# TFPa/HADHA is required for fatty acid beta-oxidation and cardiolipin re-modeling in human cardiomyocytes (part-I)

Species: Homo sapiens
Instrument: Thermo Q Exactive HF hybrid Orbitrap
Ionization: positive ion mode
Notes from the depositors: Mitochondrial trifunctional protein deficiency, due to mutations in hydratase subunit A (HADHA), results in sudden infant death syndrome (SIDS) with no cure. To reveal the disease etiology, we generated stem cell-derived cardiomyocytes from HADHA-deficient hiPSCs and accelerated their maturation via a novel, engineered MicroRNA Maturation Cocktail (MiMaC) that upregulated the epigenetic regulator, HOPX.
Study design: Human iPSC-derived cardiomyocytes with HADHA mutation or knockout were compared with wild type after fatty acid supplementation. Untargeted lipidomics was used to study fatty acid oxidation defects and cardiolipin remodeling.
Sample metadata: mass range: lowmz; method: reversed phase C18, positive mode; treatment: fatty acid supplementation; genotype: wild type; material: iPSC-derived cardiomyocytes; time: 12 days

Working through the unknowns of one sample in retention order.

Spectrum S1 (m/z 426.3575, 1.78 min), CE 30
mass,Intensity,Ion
80.9478,89,
82.9446,47,
85.0285,999,C4H5O2+
219.0159,44,
367.2851,33,
426.3577,840,precursor
Interpretation: Best ion formula, uncertain: C25H48NO4+. Class: Fatty Acyls.

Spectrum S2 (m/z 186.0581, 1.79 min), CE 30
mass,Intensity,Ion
93.0573,10,C6H7N+•
106.0651,58,C7H8N+
168.0477,21,C8H10NOS+
186.0580,999,precursor
Interpretation: Best ion formula, uncertain: C8H12NO2S+. This spectrum alone may not be enough to confirm it.

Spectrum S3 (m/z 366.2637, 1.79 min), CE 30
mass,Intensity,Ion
80.9424,55,
80.9477,312,
88.1122,999,C5H14N+
180.9476,51,
219.0118,104,
297.8331,53,
Interpretation: Best ion formula, uncertain: C21H36NO4+.

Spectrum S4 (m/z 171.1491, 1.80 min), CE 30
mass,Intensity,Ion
72.0445,322,C3H6NO+
83.0854,87,C6H11+
89.0709,584,C3H9N2O+
98.0225,19,
143.8182,19,
171.1492,999,precursor
Interpretation: C9H19N2O+; most likely C9H18N2O as [M+H]+. No structure assigned.
Candidates for C9H18N2O [M+H]+, with the chance of each: 3-Cyclohexyl-1,1-dimethylurea, CN(C)C(=O)NC1CCCCC1, p=0.23 | none of these, p=0.77

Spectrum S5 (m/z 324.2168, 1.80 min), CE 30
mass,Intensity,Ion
80.9479,42,
149.0234,999,C8H5O3+
205.0862,108,
215.1652,60,
215.1891,39,
Interpretation: C18H30NO4+; most likely C18H26O4 as [M+NH4]+. No structure assigned. Class: Benzene and substituted derivatives.
Candidates for C18H26O4 [M+NH4]+, with the chance of each: 1-O-butyl 2-O-hexyl benzene-1,2-dicarboxylate, CCCCCCOC(=O)c1ccccc1C(=O)OCCCC, p=0.12 | none of these, p=0.88

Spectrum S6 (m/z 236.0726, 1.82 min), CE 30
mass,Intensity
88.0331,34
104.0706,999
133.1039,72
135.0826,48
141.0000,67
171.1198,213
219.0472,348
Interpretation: Mass differences fit NH3 to 219.0472. Fragments with one fitting formula: 104.0706 C4H10NO2+. Formula: undetermined. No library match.

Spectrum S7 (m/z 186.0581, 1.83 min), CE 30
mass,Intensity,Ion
93.0573,11,C6H7N+•
106.0651,67,C7H8N+
168.0475,21,C8H10NOS+
186.0580,999,precursor
Interpretation: Best ion formula, uncertain: C8H12NO2S+. This spectrum alone may not be enough to confirm it.

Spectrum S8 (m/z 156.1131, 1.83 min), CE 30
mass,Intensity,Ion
84.0808,143,C5H10N+
111.0916,999,C6H11N2+
112.0757,61,C6H10NO+
156.1132,159,precursor
Interpretation: C7H14N3O+; most likely C7H13N3O as [M+H]+. No structure assigned. Class: Carboxylic acids and derivatives.

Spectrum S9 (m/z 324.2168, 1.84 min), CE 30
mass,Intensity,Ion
80.9479,54,
149.0234,999,C8H5O3+
205.0863,163,
Interpretation: C18H30NO4+; most likely C18H26O4 as [M+NH4]+. No structure assigned. Class: Benzene and substituted derivatives.
Candidates for C18H26O4 [M+NH4]+, with the chance of each: 1-O-butyl 2-O-hexyl benzene-1,2-dicarboxylate, CCCCCCOC(=O)c1ccccc1C(=O)OCCCC, p=0.12 | none of these, p=0.88

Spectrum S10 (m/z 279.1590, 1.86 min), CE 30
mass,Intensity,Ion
149.0233,999,C8H5O3+
Interpretation: [M+H]+ of C16H22O4; a weak lead is Dibutyl phthalate, CCCCOC(=O)c1ccccc1C(=O)OCCCC or something close to it. Class: Benzene and substituted derivatives.
Candidates for C16H22O4 [M+H]+, with the chance of each: Dibutyl phthalate, CCCCOC(=O)c1ccccc1C(=O)OCCCC, p=0.44 | Diisobutyl phthalate, CC(C)COC(=O)c1ccccc1C(=O)OCC(C)C, p=0.05 | Octyl hydrogen phthalate, CCCCCCCCOC(=O)c1ccccc1C(=O)O, p=0.04 | Butyl isobutyl phthalate, CCCCOC(=O)c1ccccc1C(=O)OCC(C)C, p=0.03 | none of these, p=0.44

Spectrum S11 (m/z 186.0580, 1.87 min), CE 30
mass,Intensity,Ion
93.0572,9,C6H7N+•
106.0651,59,C7H8N+
168.0477,21,C8H10NOS+
186.0580,999,precursor
Interpretation: Best ion formula, uncertain: C8H12NO2S+. This spectrum alone may not be enough to confirm it.

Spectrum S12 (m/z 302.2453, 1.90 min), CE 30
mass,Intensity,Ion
88.9993,6,C4H2NaO+
139.1488,6,C10H19+
217.0604,7,
302.2454,999,precursor
Interpretation: Composition C18H33NNaO+; not identified further. Another ion of the same compound would help confirm this.

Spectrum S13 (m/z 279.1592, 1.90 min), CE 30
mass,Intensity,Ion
149.0234,999,C8H5O3+
Interpretation: [M+H]+ of C16H22O4; a weak lead is Dibutyl phthalate, CCCCOC(=O)c1ccccc1C(=O)OCCCC or something close to it. Class: Benzene and substituted derivatives.
Candidates for C16H22O4 [M+H]+, with the chance of each: Dibutyl phthalate, CCCCOC(=O)c1ccccc1C(=O)OCCCC, p=0.44 | Diisobutyl phthalate, CC(C)COC(=O)c1ccccc1C(=O)OCC(C)C, p=0.04 | Octyl hydrogen phthalate, CCCCCCCCOC(=O)c1ccccc1C(=O)O, p=0.04 | none of these, p=0.48

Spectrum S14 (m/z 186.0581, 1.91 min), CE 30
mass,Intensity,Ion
93.0575,11,C6H7N+•
106.0651,58,C7H8N+
168.0474,24,C8H10NOS+
186.0581,999,precursor
Interpretation: Best ion formula, uncertain: C8H12NO2S+. This spectrum alone may not be enough to confirm it.

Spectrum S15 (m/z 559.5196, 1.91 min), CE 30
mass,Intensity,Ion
81.0698,342,C6H9+
93.0699,242,C7H9+
95.0854,360,C7H11+
109.1011,459,C8H13+
165.1629,297,C12H21+
177.1363,249,
219.0329,420,
245.2272,492,C18H29+
256.0044,287,
263.2373,999,C18H31O+
Interpretation: Best ion formula, uncertain: C36H67N2O2+.

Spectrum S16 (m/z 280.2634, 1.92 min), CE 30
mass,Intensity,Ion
71.0854,47,C5H11+
81.0700,476,C6H9+
83.0854,360,C6H11+
93.0697,93,C7H9+
95.0855,469,C7H11+
97.1012,232,C7H13+
100.0757,56,C5H10NO+
105.0699,57,C8H9+
107.0851,113,C8H11+
109.1012,398,C8H13+
111.1165,46,C8H15+
114.0912,105,C6H12NO+
119.0854,101,C9H11+
121.1011,131,C9H13+
123.1167,257,C9H15+
128.1065,93,C7H14NO+
133.1011,183,C10H13+
135.1166,117,C10H15+
137.1323,135,C10H17+
142.1224,54,C8H16NO+
147.1164,172,C11H15+
149.0233,705,
149.1321,117,C11H17+
150.0267,663,
151.1478,98,C11H19+
156.1378,48,C9H18NO+
161.1323,170,
163.1475,125,C12H19+
165.1633,152,C12H21+
170.1537,52,C10H20NO+
175.1482,104,
179.1789,107,C13H23+
216.8078,102,
245.2261,632,C18H29+
263.2367,835,C18H31O+
280.2632,999,precursor
Interpretation: Probably FA 18:2 amide, C18H33NO, as [M+H]+.
